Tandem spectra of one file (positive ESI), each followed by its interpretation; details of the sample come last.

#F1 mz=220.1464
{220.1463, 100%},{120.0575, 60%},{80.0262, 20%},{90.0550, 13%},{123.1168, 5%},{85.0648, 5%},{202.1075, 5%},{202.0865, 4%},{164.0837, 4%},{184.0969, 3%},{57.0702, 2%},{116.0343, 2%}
C11H23ClNO+; most likely C11H22ClNO as [M+H]+. No structure assigned. Class: Piperidines. Retention time: 31 s.
Chance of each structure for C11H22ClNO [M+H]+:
  CC1(C)CC(O)CC(C)(C)N1CCCl (in silico) 0.18
  none of these 0.82

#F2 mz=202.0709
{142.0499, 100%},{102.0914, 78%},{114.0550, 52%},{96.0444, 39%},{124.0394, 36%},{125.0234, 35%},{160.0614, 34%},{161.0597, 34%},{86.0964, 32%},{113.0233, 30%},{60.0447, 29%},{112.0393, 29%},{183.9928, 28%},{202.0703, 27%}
Mass differences fit C2H2O to 160.0614, C2H4O2 to 142.0499. Tentative composition C8H12NO5+. This scan alone may not settle the call. Retention time: 27 s.
Chance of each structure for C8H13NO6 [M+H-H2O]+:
  CC(=O)NC1C(=O)OC(CO)C(O)C1O 0.13
  none of these 0.87

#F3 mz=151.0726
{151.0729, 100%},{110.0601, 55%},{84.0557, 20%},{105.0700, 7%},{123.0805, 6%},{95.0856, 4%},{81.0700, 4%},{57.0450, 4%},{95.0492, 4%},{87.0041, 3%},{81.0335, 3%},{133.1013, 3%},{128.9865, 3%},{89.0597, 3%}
Small ions: 110.0601 C6H8NO+, 95.0856 C7H11+, 84.0557 C3H6N3+, 81.0700 C6H9+, 57.0450 C2H5N2+. Retention time: 30 s.

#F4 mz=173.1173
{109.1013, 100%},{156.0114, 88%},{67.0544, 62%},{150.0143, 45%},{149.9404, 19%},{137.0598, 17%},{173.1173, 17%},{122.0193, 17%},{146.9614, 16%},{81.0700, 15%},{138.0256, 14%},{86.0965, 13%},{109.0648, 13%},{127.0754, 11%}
Mass differences fit C2H6O to 127.0754, CH2O2 + H2O to 109.1013. Small ions: 127.0754 C7H11O2+, 109.1013 C8H13+, 81.0700 C6H9+, 67.0544 C5H7+. Retention time: 35 s.

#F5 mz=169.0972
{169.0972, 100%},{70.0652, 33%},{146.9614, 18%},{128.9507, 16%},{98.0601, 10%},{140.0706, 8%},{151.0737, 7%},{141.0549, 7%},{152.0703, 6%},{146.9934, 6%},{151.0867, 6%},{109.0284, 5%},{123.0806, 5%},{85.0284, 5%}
Mass differences fit NH3 to 152.0703, H2O to 151.0867. Assigned ions: 140.0706 C7H10NO2+, 98.0601 C5H8NO+, 70.0652 C4H8N+. [M+H]+ of C8H12N2O2; best candidate, uncertain: Cyclo(-Ala-Pro), CC1N=C(O)C2CCCN2C1=O. Retention time: 26 s.
Chance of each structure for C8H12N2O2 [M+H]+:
  Cyclo(-Ala-Pro), CC1N=C(O)C2CCCN2C1=O 0.63
  none of these 0.37

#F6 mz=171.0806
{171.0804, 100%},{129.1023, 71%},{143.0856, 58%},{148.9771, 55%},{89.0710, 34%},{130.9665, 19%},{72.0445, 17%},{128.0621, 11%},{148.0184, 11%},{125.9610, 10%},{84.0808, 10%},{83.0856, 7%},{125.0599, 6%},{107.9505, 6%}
Mass differences fit CO to 143.0856. Small ions: 143.0856 C11H11+. Retention time: 36 s.

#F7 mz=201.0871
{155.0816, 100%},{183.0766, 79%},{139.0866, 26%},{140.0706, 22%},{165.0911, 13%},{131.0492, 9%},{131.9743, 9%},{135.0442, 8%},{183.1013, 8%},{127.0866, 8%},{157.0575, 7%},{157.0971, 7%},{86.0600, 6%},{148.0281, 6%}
Mass differences fit H2O to 183.0766, CH2O2 to 155.0816. C8H13N2O4+; most likely C8H12N2O4 as [M+H]+. No structure assigned. Retention time: 34 s.

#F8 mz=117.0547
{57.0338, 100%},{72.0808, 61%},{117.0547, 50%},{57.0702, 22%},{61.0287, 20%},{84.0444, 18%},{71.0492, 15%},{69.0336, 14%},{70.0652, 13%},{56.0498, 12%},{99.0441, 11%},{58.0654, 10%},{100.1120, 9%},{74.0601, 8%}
Mass differences fit H2O to 99.0441, CH2O2 to 71.0492, C2H4O2 to 57.0338. Small ions: 71.0492 C4H7O+, 69.0336 C4H5O+, 61.0287 C2H5O2+, 57.0702 C4H9+, 57.0338 C3H5O+. Retention time: 25 s.

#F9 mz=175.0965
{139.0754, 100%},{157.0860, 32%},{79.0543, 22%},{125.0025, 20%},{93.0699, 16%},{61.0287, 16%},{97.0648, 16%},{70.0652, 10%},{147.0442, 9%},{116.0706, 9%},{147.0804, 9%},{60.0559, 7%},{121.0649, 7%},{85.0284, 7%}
Mass differences fit H2O to 157.0860, 2 H2O to 139.0754. C8H15O4+; most likely C8H14O4 as [M+H]+. No structure assigned. Retention time: 29 s.

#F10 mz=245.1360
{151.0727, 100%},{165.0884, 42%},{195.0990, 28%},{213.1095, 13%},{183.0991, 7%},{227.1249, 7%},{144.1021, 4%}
Mass differences fit CH4O to 213.1095. Tentative composition C8H17N6O3+. This scan alone may not settle the call. Retention time: 33 s.
Chance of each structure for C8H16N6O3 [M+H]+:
  COCNc1nc(NCO)nc(NCOC)n1 0.25
  COCN(COC)c1nc(N)nc(NCO)n1 0.11
  none of these 0.64

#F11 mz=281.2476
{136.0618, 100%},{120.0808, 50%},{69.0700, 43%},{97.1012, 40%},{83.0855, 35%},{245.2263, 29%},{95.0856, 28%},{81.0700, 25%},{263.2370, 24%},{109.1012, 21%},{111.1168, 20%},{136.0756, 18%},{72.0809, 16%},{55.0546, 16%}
Mass differences fit H2O to 263.2370, 2 H2O to 245.2263. Small ions: 97.1012 C7H13+, 95.0856 C7H11+, 83.0855 C6H11+, 81.0700 C6H9+, 69.0700 C5H9+. Retention time: 30 s.

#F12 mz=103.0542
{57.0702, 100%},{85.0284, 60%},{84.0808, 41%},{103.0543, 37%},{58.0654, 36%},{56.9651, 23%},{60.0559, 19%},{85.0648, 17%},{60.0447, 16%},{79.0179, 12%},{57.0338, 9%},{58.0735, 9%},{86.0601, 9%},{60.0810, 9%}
No annotation. Retention time: 31 s.

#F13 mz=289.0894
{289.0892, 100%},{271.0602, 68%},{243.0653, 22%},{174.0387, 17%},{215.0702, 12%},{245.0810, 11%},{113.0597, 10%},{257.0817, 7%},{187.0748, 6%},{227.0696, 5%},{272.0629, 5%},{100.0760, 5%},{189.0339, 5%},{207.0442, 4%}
Small ions: 113.0597 C6H9O2+, 100.0760 C5H10NO+. Retention time: 23 s.

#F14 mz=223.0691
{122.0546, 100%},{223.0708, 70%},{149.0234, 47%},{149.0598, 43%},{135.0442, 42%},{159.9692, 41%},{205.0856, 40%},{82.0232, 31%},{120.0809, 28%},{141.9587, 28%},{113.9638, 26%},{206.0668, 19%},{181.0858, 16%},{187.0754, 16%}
The ion is C8H12N2NaO4+. Another ion of the same compound would help confirm this. Retention time: 33 s.

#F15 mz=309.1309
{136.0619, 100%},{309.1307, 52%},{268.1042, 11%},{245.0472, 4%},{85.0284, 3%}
Tentative composition C12H17N6O4+. Another ion of the same compound would help confirm this. Retention time: 24 s.

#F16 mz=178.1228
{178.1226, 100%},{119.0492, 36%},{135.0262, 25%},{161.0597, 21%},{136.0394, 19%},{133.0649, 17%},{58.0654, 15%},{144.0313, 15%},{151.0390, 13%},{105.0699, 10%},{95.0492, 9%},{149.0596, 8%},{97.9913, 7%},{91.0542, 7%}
Mass differences fit C2H7N to 133.0649, C3H9N to 119.0492. Peaks explained: 133.0649 C9H9O+, 119.0492 C8H7O+. The ion is C11H16NO+. Retention time: 30 s.

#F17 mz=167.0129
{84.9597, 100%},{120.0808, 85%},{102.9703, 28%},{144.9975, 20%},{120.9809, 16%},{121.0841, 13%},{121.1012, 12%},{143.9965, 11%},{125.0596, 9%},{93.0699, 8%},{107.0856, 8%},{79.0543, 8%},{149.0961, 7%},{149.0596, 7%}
Probably not a sample metabolite as such: calcium adduct ion, CaC5H7N2O2+. This scan alone may not settle the call. Retention time: 35 s.

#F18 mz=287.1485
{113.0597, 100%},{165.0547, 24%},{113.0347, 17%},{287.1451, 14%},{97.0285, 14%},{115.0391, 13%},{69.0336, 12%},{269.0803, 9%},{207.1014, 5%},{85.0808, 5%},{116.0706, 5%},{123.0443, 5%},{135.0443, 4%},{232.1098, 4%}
Assigned ions: 113.0597 C6H9O2+, 97.0285 C5H5O2+. Tentative composition C14H23O6+. Retention time: 33 s.
Chance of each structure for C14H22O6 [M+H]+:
  C=C(C)C(=O)OCCOCCOCCOC(=O)C(=C)C 0.53
  none of these 0.47

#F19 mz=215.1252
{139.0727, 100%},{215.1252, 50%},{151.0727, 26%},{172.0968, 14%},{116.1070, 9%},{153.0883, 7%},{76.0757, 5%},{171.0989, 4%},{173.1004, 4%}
[M+H]+ of C7H14N6O2; best candidate, uncertain: 2-N,4-N-bis(methoxymethyl)-1,3,5-triazine-2,4,6-triamine, COCNc1nc(N)nc(NCOC)n1. Class: Triazines. Retention time: 32 s.
Chance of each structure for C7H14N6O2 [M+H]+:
  2-N,4-N-bis(methoxymethyl)-1,3,5-triazine-2,4,6-triamine, COCNc1nc(N)nc(NCOC)n1 0.67
  2-N,2-N-bis(methoxymethyl)-1,3,5-triazine-2,4,6-triamine, COCN(COC)c1nc(N)nc(N)n1 0.10
  none of these 0.23

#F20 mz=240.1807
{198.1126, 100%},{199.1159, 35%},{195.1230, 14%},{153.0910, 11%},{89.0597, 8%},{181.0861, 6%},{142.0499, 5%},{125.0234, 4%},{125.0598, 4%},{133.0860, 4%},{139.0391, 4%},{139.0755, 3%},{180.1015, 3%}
Mass differences fit C2H7N to 195.1230. Tentative composition C10H26NO5+. This scan alone may not settle the call. Much of the strong signal is not assigned to this ion. Retention time: 29 s.

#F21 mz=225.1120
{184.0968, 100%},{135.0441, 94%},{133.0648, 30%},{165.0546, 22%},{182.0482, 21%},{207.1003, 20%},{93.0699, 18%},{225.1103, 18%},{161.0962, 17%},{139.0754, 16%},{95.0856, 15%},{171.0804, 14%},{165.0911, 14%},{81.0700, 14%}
Mass differences fit 3 H2O to 171.0804, C2H4O2 to 165.0911, CH2O2 + H2O to 161.0962, C5H8O4 to 93.0699. C12H17O4+; most likely C12H16O4 as [M+H]+. No structure assigned. Retention time: 24 s.

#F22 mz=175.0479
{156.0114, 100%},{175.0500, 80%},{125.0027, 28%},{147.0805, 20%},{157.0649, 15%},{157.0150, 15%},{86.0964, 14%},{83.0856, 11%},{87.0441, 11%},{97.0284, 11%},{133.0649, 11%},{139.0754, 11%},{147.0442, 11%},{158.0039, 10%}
Small ions: 97.0284 C5H5O2+. Retention time: 36 s.

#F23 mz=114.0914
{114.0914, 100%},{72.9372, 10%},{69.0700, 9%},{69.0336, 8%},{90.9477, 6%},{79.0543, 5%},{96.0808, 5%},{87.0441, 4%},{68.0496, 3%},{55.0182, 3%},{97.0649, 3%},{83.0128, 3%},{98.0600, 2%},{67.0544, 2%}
Mass differences fit H2O to 96.0808, H2O + NH3 to 79.0543, CH3NO to 69.0700, C2H7N to 69.0336. C6H12NO+; most likely C6H11NO as [M+H]+. No structure assigned. Retention time: 34 s.
Chance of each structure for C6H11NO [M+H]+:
  Caprolactam, OC1=NCCCCC1 0.25
  3-iminohexan-2-one, CCCC(=N)C(C)=O 0.05
  none of these 0.70

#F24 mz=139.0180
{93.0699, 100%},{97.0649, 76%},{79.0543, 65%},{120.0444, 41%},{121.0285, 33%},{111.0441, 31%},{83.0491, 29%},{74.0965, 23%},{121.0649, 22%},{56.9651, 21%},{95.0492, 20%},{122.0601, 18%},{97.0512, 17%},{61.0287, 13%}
Small ions: 61.0287 C2H5O2+. Retention time: 28 s.

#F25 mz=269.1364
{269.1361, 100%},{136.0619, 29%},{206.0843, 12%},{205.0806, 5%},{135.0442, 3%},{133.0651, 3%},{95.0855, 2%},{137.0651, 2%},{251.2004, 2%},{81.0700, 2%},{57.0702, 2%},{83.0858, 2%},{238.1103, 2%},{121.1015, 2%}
Tentative composition C12H22NaO5+. This spectrum alone may not be enough to confirm it. Retention time: 34 s.

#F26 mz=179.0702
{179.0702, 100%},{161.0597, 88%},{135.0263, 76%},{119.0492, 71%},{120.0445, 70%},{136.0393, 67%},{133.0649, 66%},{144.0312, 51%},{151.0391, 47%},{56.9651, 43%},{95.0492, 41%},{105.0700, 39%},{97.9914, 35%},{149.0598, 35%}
Mass differences fit H2O to 161.0597, C2H4 to 151.0391, CH2O2 to 133.0649, C2H4O2 to 119.0492. C10H11O3+; most likely C10H10O3 as [M+H]+. No structure assigned. Retention time: 32 s.

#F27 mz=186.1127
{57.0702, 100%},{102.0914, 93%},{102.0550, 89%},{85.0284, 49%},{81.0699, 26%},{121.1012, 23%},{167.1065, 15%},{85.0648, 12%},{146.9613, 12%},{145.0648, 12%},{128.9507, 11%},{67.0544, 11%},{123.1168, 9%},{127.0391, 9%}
Mass differences fit C5H7NO3 to 57.0702. C9H16NO3+; most likely C9H15NO3 as [M+H]+. No structure assigned. Retention time: 26 s.
Chance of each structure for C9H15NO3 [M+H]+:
  CC(=O)CC(=O)NC(=O)CC(C)C (in silico) 0.07
  2-methyl-N-(3-oxobutanoyl)butanamide, CCC(C)C(=O)NC(=O)CC(C)=O 0.06
  N-(3-oxobutanoyl)pentanamide, CCCCC(=O)NC(=O)CC(C)=O 0.04
  none of these 0.83

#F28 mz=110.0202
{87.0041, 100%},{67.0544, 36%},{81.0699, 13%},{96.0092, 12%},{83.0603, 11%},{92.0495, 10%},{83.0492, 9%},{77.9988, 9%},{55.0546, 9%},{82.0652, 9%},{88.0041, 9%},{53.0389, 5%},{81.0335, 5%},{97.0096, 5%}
No annotation. Retention time: 24 s.

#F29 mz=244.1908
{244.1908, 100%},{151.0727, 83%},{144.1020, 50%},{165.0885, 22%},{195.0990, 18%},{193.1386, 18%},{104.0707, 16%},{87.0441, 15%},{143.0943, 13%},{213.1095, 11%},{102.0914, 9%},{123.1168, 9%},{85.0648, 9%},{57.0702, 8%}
Peaks explained: 144.1020 C7H14NO2+, 104.0707 C4H10NO2+, 102.0914 C5H12NO+, 87.0441 C4H7O2+. C13H26NO3+; most likely C13H25NO3 as [M+H]+. No structure assigned. Retention time: 31 s.

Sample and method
Species: Alternaria
MS platform: Q Exactive
Time: 3 weeks
Extract: ethyl acetate
Method: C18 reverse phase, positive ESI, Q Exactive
Material: fungal culture extract
Dataset: Chemical and Genetic Fungal Diversity
Tags: LCMS, ALTERNARIA
